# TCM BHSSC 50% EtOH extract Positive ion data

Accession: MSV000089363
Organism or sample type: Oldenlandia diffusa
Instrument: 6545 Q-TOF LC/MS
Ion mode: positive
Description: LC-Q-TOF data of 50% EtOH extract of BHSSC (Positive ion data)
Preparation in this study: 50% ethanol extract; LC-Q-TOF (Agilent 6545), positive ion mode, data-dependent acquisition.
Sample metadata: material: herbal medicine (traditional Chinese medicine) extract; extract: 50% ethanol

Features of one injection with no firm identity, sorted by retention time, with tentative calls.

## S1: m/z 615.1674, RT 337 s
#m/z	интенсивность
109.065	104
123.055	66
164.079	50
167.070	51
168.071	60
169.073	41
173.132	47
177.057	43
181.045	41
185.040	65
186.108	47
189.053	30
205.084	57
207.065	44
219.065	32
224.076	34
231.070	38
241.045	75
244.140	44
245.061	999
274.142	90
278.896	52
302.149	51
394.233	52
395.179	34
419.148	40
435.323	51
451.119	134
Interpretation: Ion formula probably C28H32NaO14+.
Fragment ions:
245.061 C8H14NaO7+
241.045 C12H10NaO4+
207.065 C11H11O4+
185.040 C6H10NaO5+
173.132 C13H17+
167.070 C9H11O3+
109.065 C7H9O+

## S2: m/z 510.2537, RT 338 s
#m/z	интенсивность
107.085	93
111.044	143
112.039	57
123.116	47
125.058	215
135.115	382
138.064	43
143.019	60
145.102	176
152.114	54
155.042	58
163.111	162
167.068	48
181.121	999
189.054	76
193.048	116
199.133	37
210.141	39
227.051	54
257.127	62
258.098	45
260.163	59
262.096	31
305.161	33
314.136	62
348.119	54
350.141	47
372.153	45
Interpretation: Ion formula probably C22H40NO12+.
Fragment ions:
350.141 C14H24NO9+ loss of C8H16O3
260.163 C16H22NO2+
258.098 C11H16NO6+
193.048 C10H9O4+
189.054 C11H9O3+
181.121 C11H17O2+
163.111 C11H15O+
145.102 C11H13+
143.019 C2H7O7+
135.115 C10H15+
125.058 C7H9O2+
123.116 C9H15+
111.044 C6H7O2+
107.085 C8H11+

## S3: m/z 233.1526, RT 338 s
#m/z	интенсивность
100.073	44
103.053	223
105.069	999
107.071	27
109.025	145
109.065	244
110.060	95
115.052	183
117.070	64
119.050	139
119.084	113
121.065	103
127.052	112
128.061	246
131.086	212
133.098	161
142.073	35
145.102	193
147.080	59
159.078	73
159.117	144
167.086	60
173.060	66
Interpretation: [M+H]+ of C15H20O2; best candidate, uncertain: Helenine, C=C1C(=O)OC2CC3(C)CCCC(C)C3=CC12. Likely class: Prenol lipids.
Fragment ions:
167.086 C13H11+ loss of C2H10O2
159.117 C12H15+ loss of C3H6O2
147.080 C10H11O+ loss of C5H10O
145.102 C11H13+ loss of C4H8O2
131.086 C10H11+ loss of C5H10O2
127.052 C10H7+ loss of C5H14O2
121.065 C8H9O+ loss of C7H12O
119.084 C9H11+ loss of C6H10O2
119.050 C8H7O+ loss of C7H14O
117.070 C9H9+ loss of C6H12O2
109.065 C7H9O+ loss of C8H12O
105.069 C8H9+ loss of C7H12O2
103.053 C8H7+ loss of C7H14O2
Candidates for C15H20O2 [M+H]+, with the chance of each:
Helenine, C=C1C(=O)OC2CC3(C)CCCC(C)C3=CC12, p=0.50
none of these, p=0.50

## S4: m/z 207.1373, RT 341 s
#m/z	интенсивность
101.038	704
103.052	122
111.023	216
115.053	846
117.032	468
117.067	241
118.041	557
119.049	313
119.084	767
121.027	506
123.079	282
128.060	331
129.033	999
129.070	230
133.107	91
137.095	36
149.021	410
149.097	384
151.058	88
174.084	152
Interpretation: Ion formula probably C13H19O2+.

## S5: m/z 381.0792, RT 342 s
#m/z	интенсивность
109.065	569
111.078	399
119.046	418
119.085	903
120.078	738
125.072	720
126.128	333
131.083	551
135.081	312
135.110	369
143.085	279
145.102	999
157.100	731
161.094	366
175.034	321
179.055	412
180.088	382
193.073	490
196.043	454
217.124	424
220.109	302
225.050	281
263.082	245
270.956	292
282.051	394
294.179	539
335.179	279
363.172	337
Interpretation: Fragments with one fitting formula: 145.102 C11H13+, 126.128 C8H16N+, 119.085 C9H11+. No formula scored well. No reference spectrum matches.

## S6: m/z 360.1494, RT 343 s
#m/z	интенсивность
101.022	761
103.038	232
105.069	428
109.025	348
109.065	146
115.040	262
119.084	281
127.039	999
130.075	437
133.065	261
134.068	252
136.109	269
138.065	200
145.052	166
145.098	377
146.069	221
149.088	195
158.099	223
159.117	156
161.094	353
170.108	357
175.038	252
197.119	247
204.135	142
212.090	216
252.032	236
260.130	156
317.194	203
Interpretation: Ion formula probably C12H26NO11+. This scan alone may not settle the call.
Fragment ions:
212.090 C10H14NO4+ loss of C2H12O7
175.038 C10H7O3+ loss of C2H19NO8
133.065 C9H9O+
127.039 C6H7O3+
119.084 C9H11+
115.040 C5H7O3+
109.065 C7H9O+
105.069 C8H9+
103.038 C4H7O3+
101.022 C4H5O3+

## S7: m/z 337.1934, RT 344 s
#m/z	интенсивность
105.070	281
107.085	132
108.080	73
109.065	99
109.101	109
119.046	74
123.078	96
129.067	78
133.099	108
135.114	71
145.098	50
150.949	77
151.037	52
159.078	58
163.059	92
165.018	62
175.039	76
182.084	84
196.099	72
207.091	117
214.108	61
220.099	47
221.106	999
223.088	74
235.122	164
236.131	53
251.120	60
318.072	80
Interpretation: Fragments with one fitting formula: 109.101 C8H13+, 109.065 C7H9O+, 105.070 C8H9+. No formula scored well. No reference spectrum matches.

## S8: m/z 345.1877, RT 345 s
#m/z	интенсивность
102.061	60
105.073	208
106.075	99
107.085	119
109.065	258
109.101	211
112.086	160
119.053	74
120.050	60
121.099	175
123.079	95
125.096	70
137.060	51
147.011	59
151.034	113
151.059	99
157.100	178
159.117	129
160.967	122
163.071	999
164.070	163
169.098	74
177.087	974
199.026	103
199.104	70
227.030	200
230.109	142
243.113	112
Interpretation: Fragments with one fitting formula: 159.117 C12H15+, 109.101 C8H13+. No formula scored well. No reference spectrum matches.

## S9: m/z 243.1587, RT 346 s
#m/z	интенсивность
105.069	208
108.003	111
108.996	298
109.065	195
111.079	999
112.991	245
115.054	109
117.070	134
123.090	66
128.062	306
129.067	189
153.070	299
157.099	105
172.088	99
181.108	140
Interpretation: Candidate ion formulas, none certain: C13H23O4+, score 0.45. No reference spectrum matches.

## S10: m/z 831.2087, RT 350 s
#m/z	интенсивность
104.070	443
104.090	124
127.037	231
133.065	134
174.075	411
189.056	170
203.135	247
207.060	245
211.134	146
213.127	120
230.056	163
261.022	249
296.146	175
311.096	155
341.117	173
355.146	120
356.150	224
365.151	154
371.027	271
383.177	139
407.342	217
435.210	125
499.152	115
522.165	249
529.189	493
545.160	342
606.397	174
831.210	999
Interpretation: Fragments with one fitting formula: 104.070 C4H10NO2+. No formula scored well. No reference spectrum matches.

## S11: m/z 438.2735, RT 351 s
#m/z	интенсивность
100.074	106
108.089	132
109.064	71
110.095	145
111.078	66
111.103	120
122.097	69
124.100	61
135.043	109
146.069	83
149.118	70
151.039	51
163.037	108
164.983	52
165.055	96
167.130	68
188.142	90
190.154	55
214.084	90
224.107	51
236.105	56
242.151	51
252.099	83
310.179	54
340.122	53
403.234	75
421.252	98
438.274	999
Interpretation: Precursor loses H2O + NH3 to 403.234. Fragments with one fitting formula: 122.097 C8H12N+. No formula scored well. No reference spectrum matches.

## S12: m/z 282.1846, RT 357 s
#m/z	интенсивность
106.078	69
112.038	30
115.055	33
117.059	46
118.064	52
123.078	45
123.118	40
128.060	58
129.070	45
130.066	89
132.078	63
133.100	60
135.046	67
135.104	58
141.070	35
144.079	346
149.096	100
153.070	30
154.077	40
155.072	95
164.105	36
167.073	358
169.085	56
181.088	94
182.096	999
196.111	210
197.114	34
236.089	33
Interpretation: Ion formula probably C19H24NO+.
Fragment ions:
196.111 C14H14N+ loss of C5H10O
182.096 C13H12N+ loss of C6H12O
149.096 C10H13O+ loss of C9H11N
144.079 C10H10N+ loss of C9H14O
129.070 C10H9+ loss of C9H15NO
123.118 C9H15+ loss of C10H9NO
118.064 C8H8N+ loss of C11H16O

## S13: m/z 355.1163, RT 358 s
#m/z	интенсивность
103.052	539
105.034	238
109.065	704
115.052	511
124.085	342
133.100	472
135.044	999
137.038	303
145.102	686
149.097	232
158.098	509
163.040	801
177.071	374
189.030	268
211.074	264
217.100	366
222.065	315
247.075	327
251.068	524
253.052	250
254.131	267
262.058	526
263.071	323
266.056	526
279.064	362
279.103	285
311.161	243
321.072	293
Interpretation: Ion formula probably C20H19O6+.
Fragment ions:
321.072 C19H13O5+ loss of CH6O
279.064 C17H11O4+ loss of C3H8O2
263.071 C17H11O3+ loss of C3H8O3
251.068 C16H11O3+ loss of C4H8O3
247.075 C17H11O2+ loss of C3H8O4
217.100 C17H13+ loss of C3H6O6
211.074 C14H11O2+ loss of C6H8O4
163.040 C9H7O3+ loss of C11H12O3
145.102 C11H13+
135.044 C8H7O2+
109.065 C7H9O+
105.034 C7H5O+

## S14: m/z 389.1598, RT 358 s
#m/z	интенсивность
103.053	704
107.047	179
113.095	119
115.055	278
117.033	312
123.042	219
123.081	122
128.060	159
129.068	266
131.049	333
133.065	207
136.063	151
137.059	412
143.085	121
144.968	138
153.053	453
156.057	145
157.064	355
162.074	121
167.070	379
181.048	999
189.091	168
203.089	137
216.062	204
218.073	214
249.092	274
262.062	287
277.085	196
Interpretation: Ion formula probably C21H25O7+.
Fragment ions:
277.085 C18H13O3+ loss of C3H12O4
189.091 C12H13O2+
181.048 C9H9O4+
167.070 C9H11O3+
157.064 C11H9O+
153.053 C8H9O3+
143.085 C11H11+
137.059 C8H9O2+
133.065 C9H9O+
131.049 C9H7O+
129.068 C10H9+
123.081 C8H11O+
117.033 C8H5O+
115.055 C9H7+
113.095 C7H13O+
107.047 C7H7O+
103.053 C8H7+

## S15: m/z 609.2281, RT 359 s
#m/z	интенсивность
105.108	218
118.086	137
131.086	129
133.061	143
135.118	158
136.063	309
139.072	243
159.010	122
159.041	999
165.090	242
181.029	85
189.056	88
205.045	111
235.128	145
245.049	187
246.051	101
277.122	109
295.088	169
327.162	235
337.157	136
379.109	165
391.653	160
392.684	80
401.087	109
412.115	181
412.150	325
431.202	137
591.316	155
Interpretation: Fragments with one fitting formula: 131.086 C10H11+, 118.086 C5H12NO2+. No formula scored well. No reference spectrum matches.

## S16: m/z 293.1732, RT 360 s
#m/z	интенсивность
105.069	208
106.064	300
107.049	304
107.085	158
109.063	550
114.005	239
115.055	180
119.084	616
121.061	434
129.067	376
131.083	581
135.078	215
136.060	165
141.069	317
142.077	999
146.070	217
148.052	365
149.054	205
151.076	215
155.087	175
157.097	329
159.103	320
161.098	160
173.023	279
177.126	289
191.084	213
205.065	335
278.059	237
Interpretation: Fragments with one fitting formula: 105.069 C8H9+. No formula scored well. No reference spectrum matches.

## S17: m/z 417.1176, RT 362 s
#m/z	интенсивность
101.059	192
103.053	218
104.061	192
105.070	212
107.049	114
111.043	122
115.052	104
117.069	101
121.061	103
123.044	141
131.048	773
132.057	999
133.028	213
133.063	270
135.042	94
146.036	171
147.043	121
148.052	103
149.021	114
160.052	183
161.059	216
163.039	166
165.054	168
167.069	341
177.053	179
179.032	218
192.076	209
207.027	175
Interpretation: Tentatively Cleomiscosin C, COc1cc(C2Oc3c(OC)cc4ccc(=O)oc4c3OC2CO)cc(OC)c1O or a related isomer (C21H20O9, [M+H]+).
Fragment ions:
207.027 C10H7O5+
179.032 C9H7O4+
177.053 C10H9O3+
167.069 C9H11O3+
165.054 C9H9O3+
163.039 C9H7O3+
161.059 C10H9O2+
149.021 C8H5O3+
147.043 C9H7O2+
135.042 C8H7O2+
133.028 C8H5O2+
131.048 C9H7O+
123.044 C7H7O2+
117.069 C9H9+
111.043 C6H7O2+
107.049 C7H7O+
105.070 C8H9+
103.053 C8H7+
101.059 C5H9O2+
Candidates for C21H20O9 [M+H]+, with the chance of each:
Cleomiscosin C, COc1cc(C2Oc3c(OC)cc4ccc(=O)oc4c3OC2CO)cc(OC)c1O, p=0.22
Clemiscosin D, COc1cc(C2Oc3c(c(OC)cc4ccc(=O)oc34)OC2CO)cc(OC)c1O, p=0.09
none of these, p=0.69

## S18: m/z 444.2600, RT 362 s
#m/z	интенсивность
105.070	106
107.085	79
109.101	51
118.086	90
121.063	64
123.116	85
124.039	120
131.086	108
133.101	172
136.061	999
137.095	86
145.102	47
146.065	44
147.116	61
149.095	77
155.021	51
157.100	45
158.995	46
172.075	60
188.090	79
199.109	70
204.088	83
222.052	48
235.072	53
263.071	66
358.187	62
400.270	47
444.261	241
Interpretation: Fragments with one fitting formula: 131.086 C10H11+, 123.116 C9H15+, 118.086 C5H12NO2+, 109.101 C8H13+, 105.070 C8H9+. Candidate ion formulas, none certain: C22H38NO8+, score 0.47. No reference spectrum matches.

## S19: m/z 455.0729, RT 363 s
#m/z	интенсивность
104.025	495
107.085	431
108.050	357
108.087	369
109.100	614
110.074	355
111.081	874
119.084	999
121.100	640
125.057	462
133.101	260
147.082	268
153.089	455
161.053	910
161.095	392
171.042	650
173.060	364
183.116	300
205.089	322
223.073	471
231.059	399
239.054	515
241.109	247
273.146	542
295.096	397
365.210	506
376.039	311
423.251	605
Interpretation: Tentatively Cleomiscosin C, COc1cc(C2Oc3c(OC)cc4ccc(=O)oc4c3OC2CO)cc(OC)c1O or a related isomer (C21H20O9, [M+K]+). Another ion of the same compound would help confirm this.
Fragment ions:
295.096 C18H15O4+ loss of C3H5KO5
239.054 C11H11O6+
183.116 C14H15+
173.060 C11H9O2+
161.095 C11H13O+
153.089 C9H13O2+
119.084 C9H11+
111.081 C7H11O+
109.100 C8H13+
107.085 C8H11+
